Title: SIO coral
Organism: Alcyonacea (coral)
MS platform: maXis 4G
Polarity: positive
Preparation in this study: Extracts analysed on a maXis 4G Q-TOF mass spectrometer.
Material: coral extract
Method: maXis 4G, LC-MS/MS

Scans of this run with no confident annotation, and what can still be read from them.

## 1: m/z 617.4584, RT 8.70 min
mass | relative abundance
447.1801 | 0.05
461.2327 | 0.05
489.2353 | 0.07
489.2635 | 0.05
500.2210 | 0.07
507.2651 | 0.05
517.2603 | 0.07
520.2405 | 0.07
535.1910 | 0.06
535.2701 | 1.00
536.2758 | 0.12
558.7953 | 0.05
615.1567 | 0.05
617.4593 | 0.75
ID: Best ion formula, uncertain: C32H66NaO9+. Another ion of the same compound would help confirm this. Much of the strong signal is not assigned to this ion.

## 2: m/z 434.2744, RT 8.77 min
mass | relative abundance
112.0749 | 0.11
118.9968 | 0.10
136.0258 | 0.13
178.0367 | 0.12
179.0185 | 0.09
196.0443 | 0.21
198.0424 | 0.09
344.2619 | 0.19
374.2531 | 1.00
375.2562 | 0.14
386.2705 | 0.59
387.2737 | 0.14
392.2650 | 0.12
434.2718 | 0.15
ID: Losses from the precursor: CH4S to 386.2705, C2H4O2 to 374.2531.

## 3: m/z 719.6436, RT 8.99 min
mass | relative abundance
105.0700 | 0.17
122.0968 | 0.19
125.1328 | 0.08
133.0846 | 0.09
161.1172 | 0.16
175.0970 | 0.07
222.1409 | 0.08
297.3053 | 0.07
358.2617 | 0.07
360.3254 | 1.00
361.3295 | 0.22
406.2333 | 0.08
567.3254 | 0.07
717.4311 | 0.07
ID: Best ion formula, uncertain: C48H83N2O2+. Another ion of the same compound would help confirm this. Estimated probability 0.63.
Peak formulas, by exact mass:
m/z 360.3254 C24H42NO+
m/z 125.1328 C9H17+
m/z 122.0968 C8H12N+
m/z 105.0700 C8H9+

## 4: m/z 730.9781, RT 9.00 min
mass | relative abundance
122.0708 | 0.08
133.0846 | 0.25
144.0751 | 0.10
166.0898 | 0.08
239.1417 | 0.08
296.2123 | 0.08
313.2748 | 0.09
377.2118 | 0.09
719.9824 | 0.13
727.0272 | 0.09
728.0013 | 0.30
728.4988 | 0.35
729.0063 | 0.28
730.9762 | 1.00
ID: By mass alone: 122.0708 C6H8N3+.

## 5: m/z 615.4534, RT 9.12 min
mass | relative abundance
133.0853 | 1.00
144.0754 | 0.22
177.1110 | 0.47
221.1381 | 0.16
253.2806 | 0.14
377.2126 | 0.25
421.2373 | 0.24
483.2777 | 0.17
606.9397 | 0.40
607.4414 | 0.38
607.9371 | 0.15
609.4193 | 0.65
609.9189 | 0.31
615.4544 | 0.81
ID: By mass alone: 144.0754 C5H10N3O2+.

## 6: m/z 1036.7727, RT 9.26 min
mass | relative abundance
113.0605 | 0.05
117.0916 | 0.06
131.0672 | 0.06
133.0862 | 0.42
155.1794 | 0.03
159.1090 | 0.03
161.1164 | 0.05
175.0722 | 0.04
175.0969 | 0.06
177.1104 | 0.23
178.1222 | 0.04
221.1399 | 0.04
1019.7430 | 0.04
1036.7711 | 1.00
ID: C52H110NO18+; most likely C52H106O18 as [M+NH4]+. No structure assigned. This scan alone may not settle the call. Estimated probability 0.73.
Candidates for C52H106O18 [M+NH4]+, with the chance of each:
CCCCCCCCCCCCCCCCCCOCCOCCOCCOCCOCCOCCOCCOCCOCCOCCOCCOCCOCCOCCOCCOCCOCCO, p=35%
something else, p=65%
Peak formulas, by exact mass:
m/z 1036.7711 C52H110NO18+ (precursor)
m/z 1019.7430 C52H107O18+
m/z 221.1399 C13H19NO2+•
m/z 178.1222 C11H16NO+
m/z 175.0969 C8H15O4+
m/z 161.1164 C8H17O3+
m/z 155.1794 C11H23+
m/z 133.0862 C6H13O3+
m/z 117.0916 C6H13O2+

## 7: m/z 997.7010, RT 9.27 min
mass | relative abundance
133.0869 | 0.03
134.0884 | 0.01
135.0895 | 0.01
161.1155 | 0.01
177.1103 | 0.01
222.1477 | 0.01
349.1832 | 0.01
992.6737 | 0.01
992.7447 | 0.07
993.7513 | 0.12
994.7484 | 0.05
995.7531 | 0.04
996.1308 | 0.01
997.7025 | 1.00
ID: Best ion formula, uncertain: C50H102NaO17+. Another ion of the same compound would help confirm this.

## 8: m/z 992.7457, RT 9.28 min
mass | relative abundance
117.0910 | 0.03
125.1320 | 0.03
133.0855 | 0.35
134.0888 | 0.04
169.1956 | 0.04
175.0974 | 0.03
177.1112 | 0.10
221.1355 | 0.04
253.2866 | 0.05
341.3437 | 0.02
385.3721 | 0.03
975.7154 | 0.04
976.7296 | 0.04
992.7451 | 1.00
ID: [M+NH4]+ of C50H102O17; a weak lead is CCCCCCCCCCCCCCCCCCOCCOCCOCCOCCOCCOCCOCCOCCOCCOCCOCCOCCOCCOCCOCCOCCO or something close to it. This scan alone may not settle the call. Estimated probability 0.51.
Candidates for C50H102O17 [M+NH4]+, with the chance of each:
CCCCCCCCCCCCCCCCCCOCCOCCOCCOCCOCCOCCOCCOCCOCCOCCOCCOCCOCCOCCOCCOCCO, p=36%
CC(C)CCCCCCCCCCCCCCCOCCOCCOCCOCCOCCOCCOCCOCCOCCOCCOCCOCCOCCOCCOCCOCCO, p=4%
something else, p=60%
Peak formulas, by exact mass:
m/z 992.7451 C50H106NO17+ (precursor)
m/z 975.7154 C50H103O17+
m/z 177.1112 C8H17O4+
m/z 133.0855 C6H13O3+
m/z 125.1320 C9H17+
m/z 117.0910 C6H13O2+

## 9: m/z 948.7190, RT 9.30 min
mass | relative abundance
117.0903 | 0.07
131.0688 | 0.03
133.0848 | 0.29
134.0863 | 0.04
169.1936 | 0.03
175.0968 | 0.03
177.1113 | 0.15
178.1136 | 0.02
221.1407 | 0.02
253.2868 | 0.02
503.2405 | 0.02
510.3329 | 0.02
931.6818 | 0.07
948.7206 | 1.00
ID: Best ion formula, uncertain: C48H102NO16+. Estimated probability 0.67.
Candidates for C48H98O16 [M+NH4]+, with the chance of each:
CCCCCCCCCCCCCCCCCCOCCOCCOCCOCCOCCOCCOCCOCCOCCOCCOCCOCCOCCOCCOCCO, p=25%
something else, p=75%
Peak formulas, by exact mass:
m/z 948.7206 C48H102NO16+ (precursor)
m/z 253.2868 C18H37+
m/z 177.1113 C8H17O4+
m/z 175.0968 C8H15O4+
m/z 169.1936 C12H25+
m/z 133.0848 C6H13O3+
m/z 131.0688 C6H11O3+
m/z 117.0903 C6H13O2+

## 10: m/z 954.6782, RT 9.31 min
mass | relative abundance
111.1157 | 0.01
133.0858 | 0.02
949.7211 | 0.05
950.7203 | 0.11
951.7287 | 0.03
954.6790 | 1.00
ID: By mass alone: 133.0858 C6H13O3+, 111.1157 C8H15+. Commonly read as 133.0858 (polyethylene glycol unit), though other structures fit.

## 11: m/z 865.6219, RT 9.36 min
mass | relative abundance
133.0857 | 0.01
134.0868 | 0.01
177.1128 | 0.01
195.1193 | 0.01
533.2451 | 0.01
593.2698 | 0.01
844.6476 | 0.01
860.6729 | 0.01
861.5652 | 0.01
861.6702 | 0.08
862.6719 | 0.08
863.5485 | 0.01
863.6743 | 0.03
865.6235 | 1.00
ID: Best ion formula, uncertain: C44H90NaO14+. Another ion of the same compound would help confirm this.

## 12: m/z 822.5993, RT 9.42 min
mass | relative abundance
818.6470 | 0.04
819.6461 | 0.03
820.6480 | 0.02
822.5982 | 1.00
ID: Best ion formula, uncertain: C47H85NO8P+. This scan alone may not settle the call.

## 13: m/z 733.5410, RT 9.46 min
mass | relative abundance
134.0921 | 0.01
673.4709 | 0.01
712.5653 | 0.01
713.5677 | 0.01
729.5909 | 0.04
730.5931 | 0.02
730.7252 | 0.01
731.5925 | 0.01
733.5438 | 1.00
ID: Composition C38H78NaO11+; not identified further. Another ion of the same compound would help confirm this.

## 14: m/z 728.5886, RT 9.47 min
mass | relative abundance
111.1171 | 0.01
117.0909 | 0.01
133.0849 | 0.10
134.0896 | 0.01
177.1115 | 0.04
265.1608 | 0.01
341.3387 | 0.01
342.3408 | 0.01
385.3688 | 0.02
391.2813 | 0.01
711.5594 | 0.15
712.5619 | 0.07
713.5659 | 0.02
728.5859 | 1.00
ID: [M+NH4]+ of C38H78O11; a weak lead is CCCCCCCCCCCCCCCCCCOCCOCCOCCOCCOCCOCCOCCOCCOCCOCCO or something close to it. Estimated probability 0.52.
Candidates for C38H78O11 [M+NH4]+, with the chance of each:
CCCCCCCCCCCCCCCCCCOCCOCCOCCOCCOCCOCCOCCOCCOCCOCCO, p=38%
something else, p=62%
Peak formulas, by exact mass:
m/z 728.5859 C38H82NO11+ (precursor)
m/z 711.5594 C38H79O11+
m/z 391.2813 C24H39O4+
m/z 385.3688 C27H47N+•
m/z 341.3387 C22H45O2+
m/z 117.0909 C6H13O2+
m/z 111.1171 C8H15+

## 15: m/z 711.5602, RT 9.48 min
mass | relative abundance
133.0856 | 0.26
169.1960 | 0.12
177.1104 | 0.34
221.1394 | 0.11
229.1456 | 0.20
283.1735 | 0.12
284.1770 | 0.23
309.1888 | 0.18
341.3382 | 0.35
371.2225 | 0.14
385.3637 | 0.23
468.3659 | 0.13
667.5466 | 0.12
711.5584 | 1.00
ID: Composition C38H79O11+; not identified further. Another ion of the same compound would help confirm this.

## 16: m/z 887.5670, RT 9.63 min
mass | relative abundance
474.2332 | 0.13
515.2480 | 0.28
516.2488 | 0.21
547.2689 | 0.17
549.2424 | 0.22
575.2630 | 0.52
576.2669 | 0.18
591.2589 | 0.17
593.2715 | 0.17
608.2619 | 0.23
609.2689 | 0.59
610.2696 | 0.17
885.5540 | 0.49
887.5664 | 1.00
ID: Best ion formula, uncertain: C55H75N4O6+. This scan alone may not settle the call. Estimated probability 0.72.
Candidates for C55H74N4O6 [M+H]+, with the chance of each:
Bacteriochlorophyll B, CC=C1c2cc3[nH]c4c(c3C)C(=O)C(C(=O)OC)c4c3nc(cc4[nH]c(cc(n2)C1C)c(C(C)=O)c4C)C(C)C3CCC(=O)OCC=C(C)CCCC(C)CCCC(C)CCCC(C)C, p=9%
CC=C1c2cc3[nH]c4c(c3C)C(=O)C(C(=O)OC)=c4c3nc(cc4[nH]c(cc(n2)C1C)c(=C(C)O)c4C)C(C)C3CCC(=O)OCC=C(C)CCCC(C)CCCC(C)CCCC(C)C, p=3%
CCC1=C(C)c2cc3[nH]c(cc4nc(c5c6[nH]c(cc1n2)c(C)c6C(=O)C5C(=O)OC)C(CCC(=O)OCC=C(C)CCCC(C)CCCC(C)CCCC(C)C)C4C)c(C)c3C(C)=O, p=3%
C=Cc1c2[nH]c(c1C)C=C1NC(=C3c4[nH]c(c(C)c4C(=O)C3C(=O)OC)C=c3[nH]c(c(C=O)c3CC)=C2)C(CCC(=O)OCC=C(C)CCCC(C)CCCC(C)CCCC(C)C)C1C, p=3%
something else, p=82%
Peak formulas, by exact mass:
m/z 887.5664 C55H75N4O6+ (precursor)
m/z 609.2689 C35H37N4O6+
m/z 608.2619 C35H36N4O6+•
m/z 593.2715 C35H37N4O5+
m/z 591.2589 C35H35N4O5+
m/z 575.2630 C35H35N4O4+
m/z 547.2689 C34H35N4O3+
m/z 474.2332 C37H30+•

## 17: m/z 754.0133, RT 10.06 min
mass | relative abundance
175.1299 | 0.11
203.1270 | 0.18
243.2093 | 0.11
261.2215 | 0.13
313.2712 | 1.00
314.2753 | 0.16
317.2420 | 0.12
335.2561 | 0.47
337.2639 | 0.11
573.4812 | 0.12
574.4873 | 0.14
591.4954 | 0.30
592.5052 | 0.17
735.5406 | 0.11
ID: Not annotated.

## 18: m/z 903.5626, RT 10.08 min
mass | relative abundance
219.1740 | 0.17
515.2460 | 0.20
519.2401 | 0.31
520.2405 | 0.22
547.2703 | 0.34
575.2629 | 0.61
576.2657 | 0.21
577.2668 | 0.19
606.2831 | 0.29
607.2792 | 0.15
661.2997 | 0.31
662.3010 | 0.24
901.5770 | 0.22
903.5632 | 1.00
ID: Best ion formula, uncertain: C55H75N4O7+. The call may need more than this one scan. Estimated probability 0.68.
Peak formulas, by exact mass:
m/z 903.5632 C55H75N4O7+ (precursor)
m/z 661.2997 C39H41N4O6+
m/z 607.2792 C37H39N2O6+
m/z 606.2831 C38H40NO6+
m/z 575.2629 C35H35N4O4+
m/z 547.2703 C34H35N4O3+
m/z 520.2405 C29H34N3O6+
m/z 519.2401 C32H31N4O3+
m/z 515.2460 C26H35N4O7+
m/z 219.1740 C15H23O+

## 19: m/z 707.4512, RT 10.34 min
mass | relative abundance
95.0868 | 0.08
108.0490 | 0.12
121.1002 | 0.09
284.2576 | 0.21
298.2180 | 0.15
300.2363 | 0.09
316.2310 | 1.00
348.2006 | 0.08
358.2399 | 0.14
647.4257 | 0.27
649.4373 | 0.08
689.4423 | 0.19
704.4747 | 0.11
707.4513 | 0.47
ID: Losses from the precursor: H2O to 689.4423. By mass alone: 121.1002 C9H13+.

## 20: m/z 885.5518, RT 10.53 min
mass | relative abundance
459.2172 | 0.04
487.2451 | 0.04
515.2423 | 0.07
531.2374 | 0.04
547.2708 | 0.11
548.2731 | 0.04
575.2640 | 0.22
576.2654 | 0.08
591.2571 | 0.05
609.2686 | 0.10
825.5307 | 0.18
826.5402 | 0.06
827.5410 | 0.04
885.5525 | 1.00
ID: Best ion formula, uncertain: C55H73N4O6+. This scan alone may not settle the call. Estimated probability 0.74.
Peak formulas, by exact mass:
m/z 885.5525 C55H73N4O6+ (precursor)
m/z 827.5410 C53H71N4O4+
m/z 825.5307 C53H69N4O4+
m/z 609.2686 C35H37N4O6+
m/z 591.2571 C35H35N4O5+
m/z 575.2640 C35H35N4O4+
m/z 547.2708 C34H35N4O3+
m/z 531.2374 C33H31N4O3+

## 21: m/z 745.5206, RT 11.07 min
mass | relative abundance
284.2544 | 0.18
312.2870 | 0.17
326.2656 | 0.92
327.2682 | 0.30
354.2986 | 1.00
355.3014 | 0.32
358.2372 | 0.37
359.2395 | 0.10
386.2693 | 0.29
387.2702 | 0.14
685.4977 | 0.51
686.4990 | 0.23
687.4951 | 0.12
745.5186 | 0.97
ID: Losses from the precursor: C2H4O2 to 685.4977.
